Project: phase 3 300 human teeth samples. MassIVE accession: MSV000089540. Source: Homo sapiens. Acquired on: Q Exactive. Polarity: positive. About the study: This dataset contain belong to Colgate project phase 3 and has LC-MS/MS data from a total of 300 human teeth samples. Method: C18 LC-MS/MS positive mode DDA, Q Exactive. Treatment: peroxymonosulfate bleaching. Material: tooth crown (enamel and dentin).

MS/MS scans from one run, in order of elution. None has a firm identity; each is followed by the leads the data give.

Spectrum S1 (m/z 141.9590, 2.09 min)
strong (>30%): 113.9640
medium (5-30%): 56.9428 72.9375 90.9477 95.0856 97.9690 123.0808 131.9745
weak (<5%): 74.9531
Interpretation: Reads as iron adduct ion (FeC3H4NO2+). (p = 0.97)

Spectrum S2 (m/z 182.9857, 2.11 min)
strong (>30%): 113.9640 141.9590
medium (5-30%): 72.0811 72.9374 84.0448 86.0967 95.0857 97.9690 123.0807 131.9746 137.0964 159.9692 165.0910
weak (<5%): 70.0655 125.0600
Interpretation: Reads as iron adduct ion (FeC5H7N2O2+). (p = 0.70)

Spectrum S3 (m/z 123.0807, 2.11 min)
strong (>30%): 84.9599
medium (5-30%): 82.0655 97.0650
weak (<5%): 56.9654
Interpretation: Ion formula C8H11O+; adduct and structure open. Possibly formed in the source. Much of the strong signal is not assigned to this ion.

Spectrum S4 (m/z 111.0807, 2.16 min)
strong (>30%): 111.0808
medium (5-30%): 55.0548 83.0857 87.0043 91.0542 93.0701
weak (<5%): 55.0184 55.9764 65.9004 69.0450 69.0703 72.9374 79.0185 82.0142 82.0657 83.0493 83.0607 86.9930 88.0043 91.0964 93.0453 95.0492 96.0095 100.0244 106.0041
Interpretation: Likely formula C7H10O ([M+H]+, ion C7H11O+). (p = 0.71).
Peaks: m/z 111.0808 precursor; m/z 95.0492 C6H7O+ loss of CH4; m/z 93.0701 C7H9+ loss of H2O; m/z 83.0857 C6H11+ loss of CO; m/z 83.0493 C5H7O+ loss of C2H4; m/z 69.0703 C5H9+ loss of C2H2O; m/z 55.0548 C4H7+ loss of C3H4O; m/z 55.0184 C3H3O+ loss of C4H8

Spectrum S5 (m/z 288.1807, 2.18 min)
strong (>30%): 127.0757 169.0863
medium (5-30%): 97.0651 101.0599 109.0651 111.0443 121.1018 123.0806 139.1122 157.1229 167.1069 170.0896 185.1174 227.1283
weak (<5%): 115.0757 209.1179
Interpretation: Likely formula C14H22O5 ([M+NH4]+, ion C14H26NO5+). (p = 0.76).
Peaks: m/z 227.1283 C12H19O4+ loss of C2H7NO; m/z 209.1179 C12H17O3+ loss of C2H9NO2; m/z 185.1174 C10H17O3+ loss of C4H9NO2; m/z 169.0863 C9H13O3+ loss of C5H13NO2; m/z 167.1069 C10H15O2+ loss of C4H11NO3; m/z 157.1229 C9H17O2+ loss of C5H9NO3; m/z 139.1122 C9H15O+ loss of C5H11NO4; m/z 127.0757 C7H11O2+ loss of C7H15NO3; m/z 121.1018 C9H13+ loss of C5H13NO5; m/z 115.0757 C6H11O2+ loss of C8H15NO3; m/z 111.0443 C6H7O2+ loss of C8H19NO3; m/z 109.0651 C7H9O+ loss of C7H17NO4; m/z 101.0599 C5H9O2+ loss of C9H17NO3; m/z 97.0651 C6H9O+ loss of C8H17NO4

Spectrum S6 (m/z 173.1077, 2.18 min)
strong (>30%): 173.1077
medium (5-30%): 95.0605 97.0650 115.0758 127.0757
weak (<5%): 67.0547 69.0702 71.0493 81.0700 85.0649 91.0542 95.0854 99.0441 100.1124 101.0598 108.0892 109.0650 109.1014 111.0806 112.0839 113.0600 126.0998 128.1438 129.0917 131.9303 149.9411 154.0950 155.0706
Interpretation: Ion formula C11H13N2+; adduct and structure open.

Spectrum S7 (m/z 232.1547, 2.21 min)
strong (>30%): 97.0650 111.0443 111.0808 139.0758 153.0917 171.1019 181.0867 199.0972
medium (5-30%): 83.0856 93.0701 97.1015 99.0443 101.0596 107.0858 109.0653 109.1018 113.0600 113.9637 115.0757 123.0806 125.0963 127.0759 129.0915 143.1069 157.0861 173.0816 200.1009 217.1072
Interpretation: Likely formula C11H18O4 ([M+NH4]+, ion C11H22NO4+). (p = 0.90).
Peaks: m/z 173.0816 C8H13O4+ loss of C3H9N; m/z 171.1019 C9H15O3+ loss of C2H7NO; m/z 157.0861 C8H13O3+ loss of C3H9NO; m/z 153.0917 C9H13O2+ loss of C2H9NO2; m/z 143.1069 C8H15O2+ loss of C3H7NO2; m/z 139.0758 C8H11O2+ loss of C3H11NO2; m/z 129.0915 C7H13O2+ loss of C4H9NO2; m/z 127.0759 C7H11O2+ loss of C4H11NO2; m/z 125.0963 C8H13O+ loss of C3H9NO3; m/z 115.0757 C6H11O2+ loss of C5H11NO2; m/z 113.0600 C6H9O2+ loss of C5H13NO2; m/z 111.0808 C7H11O+ loss of C4H11NO3; m/z 111.0443 C6H7O2+ loss of C5H15NO2; m/z 109.1018 C8H13+ loss of C3H9NO4; m/z 109.0653 C7H9O+ loss of C4H13NO3; m/z 107.0858 C8H11+ loss of C3H11NO4; m/z 101.0596 C5H9O2+ loss of C6H13NO2; m/z 99.0443 C5H7O2+ loss of C6H15NO2; m/z 97.1015 C7H13+ loss of C4H9NO4; m/z 97.0650 C6H9O+ loss of C5H13NO3; m/z 93.0701 C7H9+ loss of C4H13NO4; m/z 83.0856 C6H11+ loss of C5H11NO4

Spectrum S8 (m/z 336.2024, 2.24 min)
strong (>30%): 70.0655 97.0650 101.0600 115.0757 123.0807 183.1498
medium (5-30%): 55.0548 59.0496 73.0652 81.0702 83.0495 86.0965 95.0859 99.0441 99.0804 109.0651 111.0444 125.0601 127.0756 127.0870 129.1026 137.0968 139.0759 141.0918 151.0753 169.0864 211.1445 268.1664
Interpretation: Ion formula C15H30NO7+; adduct and structure open. (p = 0.91).
Peaks: m/z 169.0864 C9H13O3+ loss of C6H17NO4; m/z 151.0753 C9H11O2+ loss of C6H19NO5; m/z 141.0918 C8H13O2+ loss of C7H17NO5; m/z 139.0759 C8H11O2+ loss of C7H19NO5; m/z 137.0968 C9H13O+ loss of C6H17NO6; m/z 127.0756 C7H11O2+; m/z 125.0601 C7H9O2+; m/z 115.0757 C6H11O2+; m/z 111.0444 C6H7O2+; m/z 109.0651 C7H9O+; m/z 101.0600 C5H9O2+; m/z 99.0804 C6H11O+; m/z 99.0441 C5H7O2+; m/z 97.0650 C6H9O+; m/z 95.0859 C7H11+; m/z 83.0495 C5H7O+; m/z 81.0702 C6H9+; m/z 73.0652 C4H9O+; m/z 59.0496 C3H7O+; m/z 55.0548 C4H7+

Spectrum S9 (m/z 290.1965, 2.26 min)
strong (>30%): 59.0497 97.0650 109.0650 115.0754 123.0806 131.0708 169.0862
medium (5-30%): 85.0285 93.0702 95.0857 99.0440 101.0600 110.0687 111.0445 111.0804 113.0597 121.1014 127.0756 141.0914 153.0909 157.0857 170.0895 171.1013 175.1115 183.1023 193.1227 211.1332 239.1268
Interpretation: Likely formula C14H24O5 ([M+NH4]+, ion C14H28NO5+). (p = 0.85).
Peaks: m/z 211.1332 C12H19O3+ loss of C2H9NO2; m/z 193.1227 C12H17O2+ loss of C2H11NO3; m/z 175.1115 C12H15O+ loss of C2H13NO4; m/z 171.1013 C9H15O3+ loss of C5H13NO2; m/z 157.0857 C8H13O3+ loss of C6H15NO2; m/z 153.0909 C9H13O2+ loss of C5H15NO3; m/z 141.0914 C8H13O2+ loss of C6H15NO3; m/z 131.0708 C6H11O3+ loss of C8H17NO2; m/z 127.0756 C7H11O2+ loss of C7H17NO3; m/z 121.1014 C9H13+ loss of C5H15NO5; m/z 115.0754 C6H11O2+ loss of C8H17NO3; m/z 113.0597 C6H9O2+ loss of C8H19NO3; m/z 111.0804 C7H11O+ loss of C7H17NO4; m/z 111.0445 C6H7O2+ loss of C8H21NO3; m/z 109.0650 C7H9O+ loss of C7H19NO4; m/z 101.0600 C5H9O2+ loss of C9H19NO3; m/z 99.0440 C5H7O2+ loss of C9H21NO3; m/z 97.0650 C6H9O+ loss of C8H19NO4; m/z 95.0857 C7H11+ loss of C7H17NO5; m/z 93.0702 C7H9+ loss of C7H19NO5; m/z 85.0285 C4H5O2+; m/z 59.0497 C3H7O+

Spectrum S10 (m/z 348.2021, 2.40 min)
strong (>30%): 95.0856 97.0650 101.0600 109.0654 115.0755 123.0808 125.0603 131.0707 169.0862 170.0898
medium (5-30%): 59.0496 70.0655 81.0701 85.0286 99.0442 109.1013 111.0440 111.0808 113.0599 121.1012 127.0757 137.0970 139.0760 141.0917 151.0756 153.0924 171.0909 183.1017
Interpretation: Likely formula C16H26O7 ([M+NH4]+, ion C16H30NO7+). (p = 0.86).
Peaks: m/z 183.1017 C10H15O3+ loss of C6H15NO4; m/z 169.0862 C9H13O3+ loss of C7H17NO4; m/z 151.0756 C9H11O2+ loss of C7H19NO5; m/z 141.0917 C8H13O2+; m/z 139.0760 C8H11O2+; m/z 137.0970 C9H13O+; m/z 131.0707 C6H11O3+; m/z 127.0757 C7H11O2+; m/z 125.0603 C7H9O2+; m/z 121.1012 C9H13+; m/z 115.0755 C6H11O2+; m/z 113.0599 C6H9O2+; m/z 111.0808 C7H11O+; m/z 111.0440 C6H7O2+; m/z 109.1013 C8H13+; m/z 109.0654 C7H9O+; m/z 101.0600 C5H9O2+; m/z 99.0442 C5H7O2+; m/z 97.0650 C6H9O+; m/z 95.0856 C7H11+; m/z 85.0286 C4H5O2+; m/z 81.0701 C6H9+; m/z 59.0496 C3H7O+

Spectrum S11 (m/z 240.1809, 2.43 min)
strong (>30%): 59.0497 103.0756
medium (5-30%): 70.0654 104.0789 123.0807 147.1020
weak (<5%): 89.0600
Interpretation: [M+NH4]+ of C10H22O5, probably Tetraglyme, COCCOCCOCCOCCOC. (p = 0.77).
Peaks: m/z 147.1020 C7H15O3+ loss of C3H11NO2; m/z 103.0756 C5H11O2+ loss of C5H15NO3; m/z 89.0600 C4H9O2+ loss of C6H17NO3; m/z 59.0497 C3H7O+ loss of C7H19NO4
Chance of each structure for C10H22O5 [M+NH4]+: Tetraglyme, COCCOCCOCCOCCOC (77%); something else (23%)

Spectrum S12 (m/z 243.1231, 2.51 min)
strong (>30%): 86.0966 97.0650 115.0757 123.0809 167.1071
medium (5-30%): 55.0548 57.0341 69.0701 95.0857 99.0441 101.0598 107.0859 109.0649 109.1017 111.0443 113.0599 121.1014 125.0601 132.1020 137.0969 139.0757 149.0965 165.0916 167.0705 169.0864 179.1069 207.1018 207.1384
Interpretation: Losses from the precursor: 2 H2O to 207.1018, CH2O2 + H2O to 179.1069, C6H10O4 to 97.0650. Low-mass fragments fit 169.0864 C9H13O3+, 167.1071 C10H15O2+, 165.0916 C10H13O2+, 149.0965 C10H13O+, 139.0757 C8H11O2+, 137.0969 C9H13O+, 132.1020 C6H14NO2+, 125.0601 C7H9O2+, 121.1014 C9H13+, 115.0757 C6H11O2+, 113.0599 C6H9O2+, 111.0443 C6H7O2+, 109.1017 C8H13+, 109.0649 C7H9O+, 107.0859 C8H11+, 101.0598 C5H9O2+, 99.0441 C5H7O2+, 97.0650 C6H9O+, 95.0857 C7H11+, 86.0966 C5H12N+, 69.0701 C5H9+, 57.0341 C3H5O+, 55.0548 C4H7+. Possible markers: 86.0966 (leucine or isoleucine immonium). No confident formula. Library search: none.

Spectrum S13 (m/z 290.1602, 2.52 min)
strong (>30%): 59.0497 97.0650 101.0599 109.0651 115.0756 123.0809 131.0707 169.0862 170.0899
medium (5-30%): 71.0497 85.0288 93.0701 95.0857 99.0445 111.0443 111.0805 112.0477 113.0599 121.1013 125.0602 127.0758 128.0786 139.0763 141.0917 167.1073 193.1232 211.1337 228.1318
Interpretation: Likely formula C13H20O6 ([M+NH4]+, ion C13H24NO6+). (p = 0.85).
Peaks: m/z 211.1337 C12H19O3+ loss of CH5NO3; m/z 193.1232 C12H17O2+ loss of CH7NO4; m/z 169.0862 C9H13O3+ loss of C4H11NO3; m/z 167.1073 C10H15O2+ loss of C3H9NO4; m/z 141.0917 C8H13O2+ loss of C5H11NO4; m/z 139.0763 C8H11O2+ loss of C5H13NO4; m/z 131.0707 C6H11O3+ loss of C7H13NO3; m/z 127.0758 C7H11O2+ loss of C6H13NO4; m/z 125.0602 C7H9O2+ loss of C6H15NO4; m/z 121.1013 C9H13+ loss of C4H11NO6; m/z 115.0756 C6H11O2+ loss of C7H13NO4; m/z 113.0599 C6H9O2+ loss of C7H15NO4; m/z 111.0805 C7H11O+ loss of C6H13NO5; m/z 111.0443 C6H7O2+ loss of C7H17NO4; m/z 109.0651 C7H9O+ loss of C6H15NO5; m/z 101.0599 C5H9O2+ loss of C8H15NO4; m/z 99.0445 C5H7O2+ loss of C8H17NO4; m/z 97.0650 C6H9O+ loss of C7H15NO5; m/z 95.0857 C7H11+ loss of C6H13NO6; m/z 93.0701 C7H9+ loss of C6H15NO6; m/z 85.0288 C4H5O2+; m/z 71.0497 C4H7O+; m/z 59.0497 C3H7O+

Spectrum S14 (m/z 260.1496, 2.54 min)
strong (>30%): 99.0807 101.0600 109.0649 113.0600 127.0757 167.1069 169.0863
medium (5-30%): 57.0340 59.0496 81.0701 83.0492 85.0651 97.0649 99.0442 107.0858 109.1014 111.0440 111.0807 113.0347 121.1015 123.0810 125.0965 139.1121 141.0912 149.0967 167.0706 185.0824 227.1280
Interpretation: Likely formula C12H18O5 ([M+NH4]+, ion C12H22NO5+). (p = 0.70).
Peaks: m/z 169.0863 C9H13O3+ loss of C3H9NO2; m/z 167.1069 C10H15O2+ loss of C2H7NO3; m/z 167.0706 C9H11O3+ loss of C3H11NO2; m/z 149.0967 C10H13O+ loss of C2H9NO4; m/z 141.0912 C8H13O2+ loss of C4H9NO3; m/z 139.1121 C9H15O+ loss of C3H7NO4; m/z 127.0757 C7H11O2+ loss of C5H11NO3; m/z 125.0965 C8H13O+ loss of C4H9NO4; m/z 121.1015 C9H13+ loss of C3H9NO5; m/z 113.0600 C6H9O2+ loss of C6H13NO3; m/z 111.0807 C7H11O+ loss of C5H11NO4; m/z 111.0440 C6H7O2+ loss of C6H15NO3; m/z 109.1014 C8H13+ loss of C4H9NO5; m/z 109.0649 C7H9O+ loss of C5H13NO4; m/z 107.0858 C8H11+ loss of C4H11NO5; m/z 101.0600 C5H9O2+ loss of C7H13NO3; m/z 99.0807 C6H11O+ loss of C6H11NO4; m/z 99.0442 C5H7O2+ loss of C7H15NO3; m/z 97.0649 C6H9O+ loss of C6H13NO4; m/z 85.0651 C5H9O+ loss of C7H13NO4; m/z 83.0492 C5H7O+ loss of C7H15NO4; m/z 81.0701 C6H9+ loss of C6H13NO5; m/z 59.0496 C3H7O+; m/z 57.0340 C3H5O+

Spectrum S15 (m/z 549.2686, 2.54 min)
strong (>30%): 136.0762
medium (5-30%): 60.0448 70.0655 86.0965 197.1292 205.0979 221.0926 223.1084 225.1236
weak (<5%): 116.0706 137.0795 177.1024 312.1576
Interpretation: Low-mass fragments fit 136.0762 C8H10NO+, 86.0965 C5H12N+, 70.0655 C4H8N+, 60.0448 C2H6NO+. Possible markers: 136.0762 (tyrosine immonium). No confident formula. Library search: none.

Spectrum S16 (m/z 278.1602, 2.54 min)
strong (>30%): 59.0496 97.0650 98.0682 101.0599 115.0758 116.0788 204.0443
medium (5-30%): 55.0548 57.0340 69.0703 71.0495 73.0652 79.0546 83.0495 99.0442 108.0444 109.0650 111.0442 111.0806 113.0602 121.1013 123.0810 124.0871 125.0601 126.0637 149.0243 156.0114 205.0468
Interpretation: Likely formula C12H20O6 ([M+NH4]+, ion C12H24NO6+). (p = 0.85).
Peaks: m/z 149.0243 C8H5O3+ loss of C4H19NO3; m/z 125.0601 C7H9O2+ loss of C5H15NO4; m/z 121.1013 C9H13+ loss of C3H11NO6; m/z 115.0758 C6H11O2+ loss of C6H13NO4; m/z 113.0602 C6H9O2+ loss of C6H15NO4; m/z 111.0806 C7H11O+ loss of C5H13NO5; m/z 111.0442 C6H7O2+ loss of C6H17NO4; m/z 109.0650 C7H9O+ loss of C5H15NO5; m/z 101.0599 C5H9O2+ loss of C7H15NO4; m/z 99.0442 C5H7O2+ loss of C7H17NO4; m/z 97.0650 C6H9O+ loss of C6H15NO5; m/z 83.0495 C5H7O+ loss of C7H17NO5; m/z 79.0546 C6H7+ loss of C6H17NO6; m/z 73.0652 C4H9O+; m/z 71.0495 C4H7O+; m/z 69.0703 C5H9+; m/z 59.0496 C3H7O+; m/z 57.0340 C3H5O+; m/z 55.0548 C4H7+

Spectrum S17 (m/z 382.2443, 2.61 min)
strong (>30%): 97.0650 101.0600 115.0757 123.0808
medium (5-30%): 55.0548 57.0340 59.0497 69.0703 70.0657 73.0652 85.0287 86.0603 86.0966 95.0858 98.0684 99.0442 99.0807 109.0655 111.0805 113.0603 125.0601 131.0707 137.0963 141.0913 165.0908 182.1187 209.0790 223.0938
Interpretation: Likely formula C17H32O8 ([M+NH4]+, ion C17H36NO8+). (p = 0.80).
Peaks: m/z 182.1187 C10H16NO2+; m/z 165.0908 C10H13O2+; m/z 141.0913 C8H13O2+; m/z 137.0963 C9H13O+; m/z 131.0707 C6H11O3+; m/z 125.0601 C7H9O2+; m/z 115.0757 C6H11O2+; m/z 113.0603 C6H9O2+; m/z 111.0805 C7H11O+; m/z 109.0655 C7H9O+; m/z 101.0600 C5H9O2+; m/z 99.0807 C6H11O+; m/z 99.0442 C5H7O2+; m/z 97.0650 C6H9O+; m/z 95.0858 C7H11+; m/z 85.0287 C4H5O2+; m/z 73.0652 C4H9O+; m/z 69.0703 C5H9+; m/z 59.0497 C3H7O+; m/z 57.0340 C3H5O+; m/z 55.0548 C4H7+

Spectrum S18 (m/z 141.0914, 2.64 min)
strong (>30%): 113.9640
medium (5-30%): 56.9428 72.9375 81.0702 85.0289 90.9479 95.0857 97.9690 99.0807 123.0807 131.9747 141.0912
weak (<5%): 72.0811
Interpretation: Likely formula C8H12O2 ([M+H]+, ion C8H13O2+). Much of the strong signal is not assigned to this ion.

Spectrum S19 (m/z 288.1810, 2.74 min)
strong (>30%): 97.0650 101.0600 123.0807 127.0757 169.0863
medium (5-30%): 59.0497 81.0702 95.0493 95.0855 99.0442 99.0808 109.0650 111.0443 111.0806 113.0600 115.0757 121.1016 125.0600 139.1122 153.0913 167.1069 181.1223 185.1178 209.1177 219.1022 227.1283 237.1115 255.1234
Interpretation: Likely formula C14H22O5 ([M+NH4]+, ion C14H26NO5+). (p = 0.76).
Peaks: m/z 227.1283 C12H19O4+ loss of C2H7NO; m/z 209.1177 C12H17O3+ loss of C2H9NO2; m/z 185.1178 C10H17O3+ loss of C4H9NO2; m/z 181.1223 C11H17O2+ loss of C3H9NO3; m/z 169.0863 C9H13O3+ loss of C5H13NO2; m/z 167.1069 C10H15O2+ loss of C4H11NO3; m/z 153.0913 C9H13O2+ loss of C5H13NO3; m/z 139.1122 C9H15O+ loss of C5H11NO4; m/z 127.0757 C7H11O2+ loss of C7H15NO3; m/z 125.0600 C7H9O2+ loss of C7H17NO3; m/z 121.1016 C9H13+ loss of C5H13NO5; m/z 115.0757 C6H11O2+ loss of C8H15NO3; m/z 113.0600 C6H9O2+ loss of C8H17NO3; m/z 111.0806 C7H11O+ loss of C7H15NO4; m/z 111.0443 C6H7O2+ loss of C8H19NO3; m/z 109.0650 C7H9O+ loss of C7H17NO4; m/z 101.0600 C5H9O2+ loss of C9H17NO3; m/z 99.0808 C6H11O+ loss of C8H15NO4; m/z 99.0442 C5H7O2+ loss of C9H19NO3; m/z 97.0650 C6H9O+ loss of C8H17NO4; m/z 95.0855 C7H11+ loss of C7H15NO5; m/z 95.0493 C6H7O+ loss of C8H19NO4; m/z 81.0702 C6H9+; m/z 59.0497 C3H7O+
